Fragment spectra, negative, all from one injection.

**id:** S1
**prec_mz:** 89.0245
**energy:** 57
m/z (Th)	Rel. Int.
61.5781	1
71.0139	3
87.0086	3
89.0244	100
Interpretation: Ion formula C3H5O3-; adduct and structure open. This scan alone may not settle the call. Retention time: 269 s.

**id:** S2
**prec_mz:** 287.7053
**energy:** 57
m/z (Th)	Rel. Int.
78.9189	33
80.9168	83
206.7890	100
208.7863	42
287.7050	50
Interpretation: Likely inorganic or metal-containing ion. Retention time: 264 s.

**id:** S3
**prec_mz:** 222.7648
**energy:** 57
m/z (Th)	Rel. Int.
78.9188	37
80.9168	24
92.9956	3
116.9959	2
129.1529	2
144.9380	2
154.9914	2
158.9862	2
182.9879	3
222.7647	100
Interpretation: Likely inorganic or metal-containing ion. Retention time: 265 s.

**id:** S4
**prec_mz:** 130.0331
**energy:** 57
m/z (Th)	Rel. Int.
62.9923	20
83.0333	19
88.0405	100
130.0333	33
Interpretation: Ion formula C5H8NOS-; adduct and structure open. May be an in-source fragment. Some main peaks are unassigned, so the spectrum may be mixed. Retention time: 275 s.

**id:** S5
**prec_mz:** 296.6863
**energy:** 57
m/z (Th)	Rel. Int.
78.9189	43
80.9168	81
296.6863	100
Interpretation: Likely inorganic or metal-containing ion. Retention time: 263 s.

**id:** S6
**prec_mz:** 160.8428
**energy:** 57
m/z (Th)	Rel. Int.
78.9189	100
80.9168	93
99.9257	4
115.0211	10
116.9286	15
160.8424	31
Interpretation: Likely inorganic or metal-containing ion. Retention time: 264 s.

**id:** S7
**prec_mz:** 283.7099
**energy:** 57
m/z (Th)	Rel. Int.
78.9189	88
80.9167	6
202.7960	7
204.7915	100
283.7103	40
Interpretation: Likely inorganic or metal-containing ion. Retention time: 263 s.

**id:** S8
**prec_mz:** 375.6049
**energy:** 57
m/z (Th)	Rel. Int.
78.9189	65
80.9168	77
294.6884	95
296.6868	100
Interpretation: Likely inorganic or metal-containing ion. Retention time: 264 s.

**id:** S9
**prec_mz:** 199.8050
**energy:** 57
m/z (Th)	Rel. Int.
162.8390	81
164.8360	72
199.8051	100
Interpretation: Likely inorganic or metal-containing ion. This scan alone may not settle the call. Retention time: 278 s.

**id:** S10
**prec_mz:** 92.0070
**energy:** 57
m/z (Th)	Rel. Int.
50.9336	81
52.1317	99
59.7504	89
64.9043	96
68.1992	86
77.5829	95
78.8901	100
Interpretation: Tentative composition C2H3O4-. The selected precursor is its M+1 isotope peak. Retention time: 273 s.

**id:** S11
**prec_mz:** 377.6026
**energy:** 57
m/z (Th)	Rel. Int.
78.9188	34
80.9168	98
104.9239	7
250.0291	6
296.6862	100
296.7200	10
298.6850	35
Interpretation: Likely inorganic or metal-containing ion. Retention time: 263 s.

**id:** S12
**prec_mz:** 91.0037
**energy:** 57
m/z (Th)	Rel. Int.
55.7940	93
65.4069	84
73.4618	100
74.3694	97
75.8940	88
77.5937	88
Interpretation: Tentative composition C2H3O4-. This scan alone may not settle the call. Some main peaks are unassigned, so the spectrum may be mixed. Retention time: 269 s.

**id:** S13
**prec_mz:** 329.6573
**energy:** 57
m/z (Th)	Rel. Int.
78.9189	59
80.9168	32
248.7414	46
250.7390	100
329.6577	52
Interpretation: Likely inorganic or metal-containing ion. Retention time: 262 s.

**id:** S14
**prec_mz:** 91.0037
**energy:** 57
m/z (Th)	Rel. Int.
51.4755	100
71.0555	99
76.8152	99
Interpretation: Tentative composition C2H3O4-. This scan alone may not settle the call. Some main peaks are unassigned, so the spectrum may be mixed. Retention time: 265 s.

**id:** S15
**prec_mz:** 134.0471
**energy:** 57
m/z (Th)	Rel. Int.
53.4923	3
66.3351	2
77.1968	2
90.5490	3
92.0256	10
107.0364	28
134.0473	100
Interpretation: [M-H]- of C5H5N5, probably Adenine, Nc1nc[nH]c2ncnc1-2. Retention time: 267 s.
Annotated peaks: 92.0256: C4H2N3-; 107.0364: C4H3N4-; 134.0473: C5H4N5- precursor
Candidates for C5H5N5 [M-H]-, with the chance of each: Adenine, Nc1nc[nH]c2ncnc1-2 (80%); 3H-imidazo[4,5-b]pyrazin-5-amine, Nc1cnc2nc[nH]c2n1 (4%); 2-Aminopurine, Nc1ncc2[nH]cnc2n1 (4%); other (12%)

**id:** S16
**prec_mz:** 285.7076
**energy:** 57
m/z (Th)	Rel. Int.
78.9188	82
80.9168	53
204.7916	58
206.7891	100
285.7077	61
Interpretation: Likely inorganic or metal-containing ion. Retention time: 262 s.

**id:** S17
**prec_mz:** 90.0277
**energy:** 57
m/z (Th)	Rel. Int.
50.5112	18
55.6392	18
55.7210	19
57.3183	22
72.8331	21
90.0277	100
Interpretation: Ion formula C3H5O3-; adduct and structure open. The selected precursor is its M+1 isotope peak. Retention time: 263 s.

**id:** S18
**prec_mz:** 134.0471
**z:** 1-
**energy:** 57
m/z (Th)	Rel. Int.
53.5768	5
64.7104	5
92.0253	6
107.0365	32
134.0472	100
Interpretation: [M-H]- of C5H5N5, probably Adenine, Nc1nc[nH]c2ncnc1-2. Retention time: 262 s.
Annotated peaks: 92.0253: C4H2N3-; 107.0365: C4H3N4-; 134.0472: C5H4N5- precursor
Candidates for C5H5N5 [M-H]-, with the chance of each: Adenine, Nc1nc[nH]c2ncnc1-2 (76%); other (24%)

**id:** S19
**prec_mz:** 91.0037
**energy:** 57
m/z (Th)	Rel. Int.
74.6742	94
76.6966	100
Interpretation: Tentative composition C2H3O4-. This scan alone may not settle the call. Some main peaks are unassigned, so the spectrum may be mixed. Retention time: 274 s.

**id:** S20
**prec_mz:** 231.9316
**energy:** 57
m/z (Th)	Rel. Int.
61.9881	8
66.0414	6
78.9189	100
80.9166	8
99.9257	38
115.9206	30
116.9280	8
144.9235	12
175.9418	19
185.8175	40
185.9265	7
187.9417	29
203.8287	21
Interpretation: Likely inorganic or metal-containing ion. Retention time: 268 s.

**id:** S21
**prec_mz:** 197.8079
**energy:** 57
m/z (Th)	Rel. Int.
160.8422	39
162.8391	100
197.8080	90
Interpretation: Likely inorganic or metal-containing ion. This scan alone may not settle the call. Retention time: 277 s.

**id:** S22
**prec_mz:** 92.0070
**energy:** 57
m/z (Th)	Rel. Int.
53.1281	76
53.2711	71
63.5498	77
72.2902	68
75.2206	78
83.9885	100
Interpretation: Tentative composition C2H3O4-. The selected precursor is its M+1 isotope peak. Retention time: 278 s.

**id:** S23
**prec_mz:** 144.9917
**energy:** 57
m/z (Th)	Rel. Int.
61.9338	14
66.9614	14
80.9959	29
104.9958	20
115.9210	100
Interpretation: Tentative composition C3HF4O2-. This scan alone may not settle the call. Some main peaks are unassigned, so the spectrum may be mixed. The spectrum may be mixed. Retention time: 272 s.

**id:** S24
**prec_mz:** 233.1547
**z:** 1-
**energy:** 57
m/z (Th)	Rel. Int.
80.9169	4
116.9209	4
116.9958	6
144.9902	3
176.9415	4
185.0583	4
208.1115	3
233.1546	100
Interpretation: Tentative composition C15H21O2-. Retention time: 273 s.

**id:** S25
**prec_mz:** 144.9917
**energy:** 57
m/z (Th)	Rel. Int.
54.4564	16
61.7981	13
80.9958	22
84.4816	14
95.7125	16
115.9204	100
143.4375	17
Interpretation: Tentative composition C3HF4O2-. This scan alone may not settle the call. Some main peaks are unassigned, so the spectrum may be mixed. The spectrum may be mixed. Retention time: 268 s.

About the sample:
Source: Homo sapiens
Mass spectrometer: Thermo Q Exactive HF hybrid Orbitrap
Strain: A549
Time: 4 days
Material: A549 cells
Treatment: mock infection (DMEM only)
Sample: genotype: Human
Study: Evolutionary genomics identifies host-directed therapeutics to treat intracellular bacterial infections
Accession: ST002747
